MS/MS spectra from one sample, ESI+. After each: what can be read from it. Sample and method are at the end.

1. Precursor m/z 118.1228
Intense [> 50 %]: 58.0655 [C3H8N+ (C3H8O lost)]	59.0733 | Moderate [10–50 %]: 44.0501 [C2H6N+ (C4H10O lost)]	45.0341 [C2H5O+ (C4H11N lost)]	72.0808 [C4H10N+ (C2H6O lost)]	74.0971 [C4H12N+ (C2H4O lost)]	100.1118 [C6H14N+ (H2O lost)]	118.1221 [precursor] | Faint [≤ 10 %]: 46.0653 [C2H8N+ (C4H8O lost)]	72.9365
ID: [M+H]+ of C6H15NO, probably N,N-Diethylethanolamine, CCN(CC)CCO. Class: Organonitrogen compounds. Confidence 0.80.
Chance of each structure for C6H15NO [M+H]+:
N,N-Diethylethanolamine, CCN(CC)CCO 0.80
other 0.20

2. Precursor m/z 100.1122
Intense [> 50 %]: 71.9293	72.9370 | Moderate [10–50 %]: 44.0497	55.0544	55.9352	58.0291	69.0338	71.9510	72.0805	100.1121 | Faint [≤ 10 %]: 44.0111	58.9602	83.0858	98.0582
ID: Ion C6H14N+, likely [M+H]+ of C6H13N; structure open. Some main peaks are unassigned, so the spectrum may be mixed.

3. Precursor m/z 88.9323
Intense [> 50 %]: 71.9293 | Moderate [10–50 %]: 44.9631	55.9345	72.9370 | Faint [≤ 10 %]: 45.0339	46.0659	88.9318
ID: Reads as inorganic or metal-containing ion. Confidence 0.80.

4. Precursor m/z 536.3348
Intense [> 50 %]: 104.1068 [C5H14NO+]	184.0722 [C5H15NO4P+]	518.3216 [C26H49NO7P+ (H2O lost)] | Moderate [10–50 %]: 281.0498	500.3122 [C26H47NO6P+ (2 H2O lost)]	519.3224 | Faint [≤ 10 %]: 60.0802 [C3H10N+]	86.0959 [C5H12N+]	166.0643	503.1028
ID: Ion C26H51NO8P+, likely [M+H]+ of C26H50NO8P; structure open. Class: Glycerophospholipids. Confidence 0.80.

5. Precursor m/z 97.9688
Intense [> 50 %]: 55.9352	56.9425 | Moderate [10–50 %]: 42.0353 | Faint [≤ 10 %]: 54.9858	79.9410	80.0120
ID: Reads as inorganic or metal-containing ion. Confidence 0.80.

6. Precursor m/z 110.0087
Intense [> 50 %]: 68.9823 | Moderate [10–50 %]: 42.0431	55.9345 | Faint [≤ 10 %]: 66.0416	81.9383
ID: Reads as inorganic or metal-containing ion. Confidence 0.80.

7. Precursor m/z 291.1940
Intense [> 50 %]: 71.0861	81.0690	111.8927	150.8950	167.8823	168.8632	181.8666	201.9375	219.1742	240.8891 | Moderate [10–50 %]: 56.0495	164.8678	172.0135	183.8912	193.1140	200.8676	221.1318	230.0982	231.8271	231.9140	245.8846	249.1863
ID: Small ions: 81.0690 C6H9+, 71.0861 C5H11+, 56.0495 C3H6N+.

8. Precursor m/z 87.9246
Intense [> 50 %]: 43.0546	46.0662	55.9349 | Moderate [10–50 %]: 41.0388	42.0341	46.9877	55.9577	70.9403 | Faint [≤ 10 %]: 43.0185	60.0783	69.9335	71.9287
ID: Not annotated.

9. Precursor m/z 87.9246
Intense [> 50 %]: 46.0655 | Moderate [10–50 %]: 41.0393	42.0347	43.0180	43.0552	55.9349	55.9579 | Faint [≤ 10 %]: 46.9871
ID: Unassigned.

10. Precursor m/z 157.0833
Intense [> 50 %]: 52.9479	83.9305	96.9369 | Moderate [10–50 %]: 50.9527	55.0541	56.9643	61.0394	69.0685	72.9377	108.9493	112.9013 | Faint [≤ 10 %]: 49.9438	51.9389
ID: Reads as inorganic or metal-containing ion. Confidence 0.80.

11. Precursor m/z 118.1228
Intense [> 50 %]: 44.0500 [C2H6N+ (C4H10O lost)]	58.0654 [C3H8N+ (C3H8O lost)]	59.0735 | Moderate [10–50 %]: 45.0343 [C2H5O+ (C4H11N lost)]	72.0810 [C4H10N+ (C2H6O lost)]	74.0967 [C4H12N+ (C2H4O lost)]	100.1120 [C6H14N+ (H2O lost)]	118.1230 [precursor] | Faint [≤ 10 %]: 46.0650 [C2H8N+ (C4H8O lost)]	46.9879	72.9370
ID: [M+H]+ of C6H15NO, probably N,N-Diethylethanolamine, CCN(CC)CCO. Class: Organonitrogen compounds. Confidence 0.80.
Chance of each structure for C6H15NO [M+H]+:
N,N-Diethylethanolamine, CCN(CC)CCO 0.80
other 0.20

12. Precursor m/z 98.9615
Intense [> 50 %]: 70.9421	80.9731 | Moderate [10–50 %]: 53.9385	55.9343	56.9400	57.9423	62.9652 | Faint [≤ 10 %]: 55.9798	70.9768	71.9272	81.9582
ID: Reads as inorganic or metal-containing ion. Confidence 0.80.

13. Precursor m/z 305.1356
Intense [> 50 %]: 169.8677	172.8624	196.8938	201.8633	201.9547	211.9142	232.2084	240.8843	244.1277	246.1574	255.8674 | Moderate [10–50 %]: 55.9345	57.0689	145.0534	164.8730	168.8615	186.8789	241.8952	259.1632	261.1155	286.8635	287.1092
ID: Small ions: 57.0689 C4H9+.

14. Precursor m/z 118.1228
Intense [> 50 %]: 58.0651 [C3H8N+ (C3H8O lost)]	59.0732 | Moderate [10–50 %]: 44.0501 [C2H6N+ (C4H10O lost)]	45.0336 [C2H5O+ (C4H11N lost)]	72.0808 [C4H10N+ (C2H6O lost)]	74.0964 [C4H12N+ (C2H4O lost)]	100.1117 [C6H14N+ (H2O lost)]	118.1225 [precursor] | Faint [≤ 10 %]: 46.0655 [C2H8N+ (C4H8O lost)]	71.9292	72.9350	73.9383	76.9314
ID: [M+H]+ of C6H15NO, probably N,N-Diethylethanolamine, CCN(CC)CCO. Class: Organonitrogen compounds. Confidence 0.80.
Chance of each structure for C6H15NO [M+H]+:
N,N-Diethylethanolamine, CCN(CC)CCO 0.80
other 0.20

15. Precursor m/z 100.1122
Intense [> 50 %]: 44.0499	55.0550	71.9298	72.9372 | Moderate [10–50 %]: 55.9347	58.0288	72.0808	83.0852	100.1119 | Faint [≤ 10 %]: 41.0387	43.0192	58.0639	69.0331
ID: Ion C6H14N+, likely [M+H]+ of C6H13N; structure open.

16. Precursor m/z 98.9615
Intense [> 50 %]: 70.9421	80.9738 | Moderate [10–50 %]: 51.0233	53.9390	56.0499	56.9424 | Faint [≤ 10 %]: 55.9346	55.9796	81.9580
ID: Reads as inorganic or metal-containing ion. Confidence 0.80.

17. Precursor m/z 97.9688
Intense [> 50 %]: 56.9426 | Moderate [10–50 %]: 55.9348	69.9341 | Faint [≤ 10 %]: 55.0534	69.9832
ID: Reads as inorganic or metal-containing ion. Confidence 0.80.

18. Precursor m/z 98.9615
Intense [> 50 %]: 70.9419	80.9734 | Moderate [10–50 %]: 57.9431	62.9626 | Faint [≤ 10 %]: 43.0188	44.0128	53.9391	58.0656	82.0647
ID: Reads as inorganic or metal-containing ion. Confidence 0.80.

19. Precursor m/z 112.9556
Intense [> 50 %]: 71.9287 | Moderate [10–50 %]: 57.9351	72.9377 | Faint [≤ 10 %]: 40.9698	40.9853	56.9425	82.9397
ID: Reads as inorganic or metal-containing ion. Confidence 0.80.

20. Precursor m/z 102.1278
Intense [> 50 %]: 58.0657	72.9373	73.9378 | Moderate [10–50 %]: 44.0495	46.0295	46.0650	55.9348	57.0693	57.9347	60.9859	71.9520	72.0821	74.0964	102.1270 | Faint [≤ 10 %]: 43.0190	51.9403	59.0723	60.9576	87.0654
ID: Composition C6H16N+; not identified further. Some main peaks are unassigned, so the spectrum may be mixed.

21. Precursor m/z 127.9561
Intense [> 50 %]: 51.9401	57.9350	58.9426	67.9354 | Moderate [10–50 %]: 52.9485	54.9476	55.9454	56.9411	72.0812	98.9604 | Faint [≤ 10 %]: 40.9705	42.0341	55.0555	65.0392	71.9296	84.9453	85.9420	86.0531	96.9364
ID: Reads as inorganic or metal-containing ion. Confidence 0.80.

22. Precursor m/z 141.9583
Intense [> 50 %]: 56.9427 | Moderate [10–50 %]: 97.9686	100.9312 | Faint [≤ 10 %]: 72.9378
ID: Reads as inorganic or metal-containing ion. Confidence 0.80.

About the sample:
Source: Homo sapiens
Instrument: 6545 Q-TOF LC/MS
Study: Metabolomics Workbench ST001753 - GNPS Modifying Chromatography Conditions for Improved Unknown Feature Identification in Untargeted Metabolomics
Keywords: GNPS
Repository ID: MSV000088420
